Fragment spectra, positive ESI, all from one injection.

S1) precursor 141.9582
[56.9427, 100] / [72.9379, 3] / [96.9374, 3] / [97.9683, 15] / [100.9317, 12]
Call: Likely inorganic or metal-containing ion.

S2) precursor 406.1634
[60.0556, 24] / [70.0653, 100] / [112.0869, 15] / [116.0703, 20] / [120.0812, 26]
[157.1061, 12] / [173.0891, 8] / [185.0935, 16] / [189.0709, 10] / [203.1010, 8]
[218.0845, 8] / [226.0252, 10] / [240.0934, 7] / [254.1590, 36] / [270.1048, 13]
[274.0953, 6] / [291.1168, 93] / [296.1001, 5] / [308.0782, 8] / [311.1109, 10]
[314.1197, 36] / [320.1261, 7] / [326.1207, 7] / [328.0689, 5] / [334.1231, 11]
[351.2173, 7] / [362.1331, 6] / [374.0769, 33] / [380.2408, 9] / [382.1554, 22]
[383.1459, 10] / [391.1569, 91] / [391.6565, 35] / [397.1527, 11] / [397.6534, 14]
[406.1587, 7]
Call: Small ions: 116.0703 C5H10NO2+, 112.0869 C5H10N3+, 70.0653 C4H8N+.

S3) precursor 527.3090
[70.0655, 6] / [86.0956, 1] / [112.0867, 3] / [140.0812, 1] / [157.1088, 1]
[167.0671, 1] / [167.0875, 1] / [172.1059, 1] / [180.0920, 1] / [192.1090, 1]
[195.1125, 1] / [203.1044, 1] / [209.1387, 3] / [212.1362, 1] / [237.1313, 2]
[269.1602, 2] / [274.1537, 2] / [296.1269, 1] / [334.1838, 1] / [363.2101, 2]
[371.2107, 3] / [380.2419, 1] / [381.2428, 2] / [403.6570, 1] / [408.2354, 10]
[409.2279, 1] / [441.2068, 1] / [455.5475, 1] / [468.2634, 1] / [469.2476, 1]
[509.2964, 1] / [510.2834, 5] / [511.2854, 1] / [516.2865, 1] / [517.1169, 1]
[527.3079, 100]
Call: Mass differences fit H2O to 509.2964. Small ions: 140.0812 C6H10N3O+, 112.0867 C5H10N3+, 86.0956 C5H12N+, 70.0655 C4H8N+.

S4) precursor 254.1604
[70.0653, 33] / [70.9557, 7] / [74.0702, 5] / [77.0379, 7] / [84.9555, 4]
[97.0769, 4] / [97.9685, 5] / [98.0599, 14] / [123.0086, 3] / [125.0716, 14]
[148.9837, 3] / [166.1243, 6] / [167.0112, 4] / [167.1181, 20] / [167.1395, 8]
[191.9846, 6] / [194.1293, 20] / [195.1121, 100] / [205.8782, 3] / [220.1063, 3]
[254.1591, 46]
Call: Small ions: 167.1181 C9H15N2O+, 77.0379 C6H5+. Ranked ion formulas (unconfirmed): C11H20N5O2+ (42% of fragment height).

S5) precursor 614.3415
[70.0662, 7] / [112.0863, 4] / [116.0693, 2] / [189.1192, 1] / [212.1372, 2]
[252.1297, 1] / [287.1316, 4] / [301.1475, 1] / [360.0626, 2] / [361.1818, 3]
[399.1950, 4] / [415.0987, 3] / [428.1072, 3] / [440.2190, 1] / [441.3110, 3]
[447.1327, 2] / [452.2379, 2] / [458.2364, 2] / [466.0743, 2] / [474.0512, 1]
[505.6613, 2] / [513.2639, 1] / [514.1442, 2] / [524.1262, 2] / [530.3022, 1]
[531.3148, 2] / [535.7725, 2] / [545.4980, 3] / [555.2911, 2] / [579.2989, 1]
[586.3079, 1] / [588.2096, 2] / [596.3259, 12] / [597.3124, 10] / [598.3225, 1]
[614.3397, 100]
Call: Mass differences fit NH3 to 597.3124. Small ions: 112.0863 C5H10N3+.

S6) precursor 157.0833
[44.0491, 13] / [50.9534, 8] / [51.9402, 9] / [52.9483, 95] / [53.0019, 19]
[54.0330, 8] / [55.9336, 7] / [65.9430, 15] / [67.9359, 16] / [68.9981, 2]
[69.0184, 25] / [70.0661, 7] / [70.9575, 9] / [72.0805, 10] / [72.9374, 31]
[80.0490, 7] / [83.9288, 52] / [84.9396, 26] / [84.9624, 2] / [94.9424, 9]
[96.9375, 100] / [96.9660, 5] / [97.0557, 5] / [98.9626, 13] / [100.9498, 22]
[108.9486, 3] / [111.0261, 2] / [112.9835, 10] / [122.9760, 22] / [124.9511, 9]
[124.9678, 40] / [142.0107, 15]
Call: Small ions: 80.0490 C5H6N+.

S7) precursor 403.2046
[44.0496, 4] C2H6N+ / [84.0811, 3] C5H10N+ / [86.0964, 6] C5H12N+ / [87.0534, 4] / [101.0695, 5]
[110.0710, 3] C5H8N3+ / [112.0843, 4] / [115.0840, 4] / [116.0722, 3] / [140.0820, 4] C6H10N3O+
[144.1185, 3] / [155.0016, 3] / [157.0704, 3] / [159.0903, 2] / [175.1170, 33]
[179.0359, 3] / [194.0916, 3] C9H12N3O2+ / [196.0559, 3] C4H10N3O6+ / [202.0769, 4] / [212.0661, 6] C8H10N3O4+
[229.0888, 10] / [238.0832, 3] / [255.0560, 3] / [267.0057, 3] / [282.1212, 5]
[289.1628, 3] / [293.0882, 3] / [311.1153, 3] / [349.1743, 3] / [351.1360, 3]
[352.1283, 3] / [368.1689, 7] / [369.1487, 13] / [385.1921, 6] C14H25N8O5+ loss of H2O / [386.1783, 33] C14H24N7O6+ loss of NH3
[403.2034, 100] C14H27N8O6+ (precursor)
Call: Ion formula probably C14H27N8O6+.
Possible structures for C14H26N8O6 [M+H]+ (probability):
- Asn-Asn-Arg, NC(=O)CC(N)C(=O)NC(CC(N)=O)C(=O)NC(CCCN=C(N)N)C(=O)O: 22%
- something else: 78%

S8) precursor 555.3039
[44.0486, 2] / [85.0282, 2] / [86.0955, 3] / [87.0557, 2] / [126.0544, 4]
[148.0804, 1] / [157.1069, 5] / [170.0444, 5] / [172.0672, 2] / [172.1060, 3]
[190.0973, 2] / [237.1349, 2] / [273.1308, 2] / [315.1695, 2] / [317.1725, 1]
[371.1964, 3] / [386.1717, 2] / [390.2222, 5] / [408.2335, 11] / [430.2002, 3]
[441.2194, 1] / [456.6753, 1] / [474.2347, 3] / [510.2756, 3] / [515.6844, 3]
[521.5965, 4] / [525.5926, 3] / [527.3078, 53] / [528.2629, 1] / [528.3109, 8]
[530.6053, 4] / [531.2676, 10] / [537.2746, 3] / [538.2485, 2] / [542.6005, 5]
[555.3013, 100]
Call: Mass differences fit CO to 527.3078. Small ions: 126.0544 C6H8NO2+.

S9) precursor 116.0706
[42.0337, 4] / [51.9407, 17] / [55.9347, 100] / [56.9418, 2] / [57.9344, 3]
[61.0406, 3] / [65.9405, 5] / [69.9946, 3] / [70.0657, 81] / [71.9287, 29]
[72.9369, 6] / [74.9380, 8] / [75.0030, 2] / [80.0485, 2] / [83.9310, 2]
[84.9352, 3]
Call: Ion formula C5H10NO2+; adduct and structure open. Some main peaks are unassigned, so the spectrum may be mixed.

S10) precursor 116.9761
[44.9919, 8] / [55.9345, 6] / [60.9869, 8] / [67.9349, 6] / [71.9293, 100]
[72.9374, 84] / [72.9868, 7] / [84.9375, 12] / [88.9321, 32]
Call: Likely inorganic or metal-containing ion.

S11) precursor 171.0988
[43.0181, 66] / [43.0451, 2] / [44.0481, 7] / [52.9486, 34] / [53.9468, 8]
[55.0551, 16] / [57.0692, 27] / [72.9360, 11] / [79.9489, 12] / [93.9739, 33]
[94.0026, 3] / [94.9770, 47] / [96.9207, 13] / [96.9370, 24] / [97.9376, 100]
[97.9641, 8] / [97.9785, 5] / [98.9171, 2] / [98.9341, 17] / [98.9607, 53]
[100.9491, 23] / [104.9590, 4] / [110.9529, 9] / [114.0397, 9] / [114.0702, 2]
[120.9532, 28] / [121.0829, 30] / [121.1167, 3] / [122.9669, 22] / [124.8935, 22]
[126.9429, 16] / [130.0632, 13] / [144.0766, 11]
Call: Small ions: 144.0766 C5H10N3O2+, 57.0692 C4H9+.

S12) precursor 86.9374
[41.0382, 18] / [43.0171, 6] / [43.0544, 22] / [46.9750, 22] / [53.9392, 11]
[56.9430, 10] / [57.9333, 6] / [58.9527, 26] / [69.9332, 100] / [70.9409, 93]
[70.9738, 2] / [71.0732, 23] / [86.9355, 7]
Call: No confident match or formula.

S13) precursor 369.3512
[69.0698, 23] C5H9+ / [71.0851, 13] C5H11+ / [83.0840, 13] / [84.0852, 12] / [90.9776, 10]
[93.0688, 13] C7H9+ / [95.0870, 14] / [105.0697, 8] C8H9+ / [107.0834, 9] / [109.1004, 31] C8H13+
[121.0980, 9] / [123.1175, 12] C9H15+ / [135.1156, 48] C10H15+ / [147.1157, 48] C11H15+ / [148.1177, 9]
[149.1324, 52] C11H17+ / [151.1501, 10] / [153.1269, 16] / [161.1317, 32] C12H17+ / [175.1478, 8] C13H19+
[196.1226, 8] / [215.1751, 9] / [217.0299, 11] / [231.2096, 8] C17H27+ / [243.2119, 10]
[253.0156, 8] / [259.2440, 12] / [260.2487, 17] C19H32+• / [266.0374, 14] / [267.8712, 17]
[273.2572, 10] C20H33+ loss of C7H12 / [275.8076, 7] / [287.2684, 13] / [333.8425, 10] / [352.1280, 9]
[369.3507, 100] C27H45+ (precursor)
Call: Tentatively Cholesterol, CC(C)CCCC(C)C1CCC2C3CC=C4CC(O)CCC4(C)C3CCC12C or a related isomer (C27H46O, [M+H-H2O]+).
Possible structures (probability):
- Cholesterol, CC(C)CCCC(C)C1CCC2C3CC=C4CC(O)CCC4(C)C3CCC12C as [M+H-H2O]+: 21%
- CC(C)=CCCC(C)C1CCC2C3CC=C4CCCCC4(C)C3CCC12C as [M+H]+: 13%
- CC(C)=CCCC(C)C1CCC2C3CCC4=CCCCC4(C)C3CCC12C as [M+H]+: 6%
- C=C(CCCC(C)C)C1CCC2C3CC=C4CCCCC4(C)C3CCC12C as [M+H]+: 5%
- C=C(C)CCC(C)C1CCC2C3CC=C4CC(C)CCC4(C)C3CCC12C as [M+H]+: 3%
- something else: 52%

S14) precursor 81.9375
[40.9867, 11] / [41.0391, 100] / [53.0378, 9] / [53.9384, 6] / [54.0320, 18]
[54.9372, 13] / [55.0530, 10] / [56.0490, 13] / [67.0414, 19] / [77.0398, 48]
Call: Not annotated.

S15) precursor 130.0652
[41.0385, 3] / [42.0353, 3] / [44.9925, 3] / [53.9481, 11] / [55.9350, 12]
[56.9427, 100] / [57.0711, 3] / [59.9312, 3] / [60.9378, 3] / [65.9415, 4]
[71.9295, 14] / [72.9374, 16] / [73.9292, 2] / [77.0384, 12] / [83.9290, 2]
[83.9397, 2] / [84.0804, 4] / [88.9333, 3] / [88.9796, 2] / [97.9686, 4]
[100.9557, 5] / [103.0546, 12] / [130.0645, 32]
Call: Ion formula probably C9H8N+. This spectrum alone may not be enough to confirm it. Some main peaks are unassigned, so the spectrum may be mixed.

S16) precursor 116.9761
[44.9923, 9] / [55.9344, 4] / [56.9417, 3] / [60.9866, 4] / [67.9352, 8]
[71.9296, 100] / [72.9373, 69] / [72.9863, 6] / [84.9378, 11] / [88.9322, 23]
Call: Likely inorganic or metal-containing ion.

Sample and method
Source: Homo sapiens
Instrument: 6545 Q-TOF LC/MS
Study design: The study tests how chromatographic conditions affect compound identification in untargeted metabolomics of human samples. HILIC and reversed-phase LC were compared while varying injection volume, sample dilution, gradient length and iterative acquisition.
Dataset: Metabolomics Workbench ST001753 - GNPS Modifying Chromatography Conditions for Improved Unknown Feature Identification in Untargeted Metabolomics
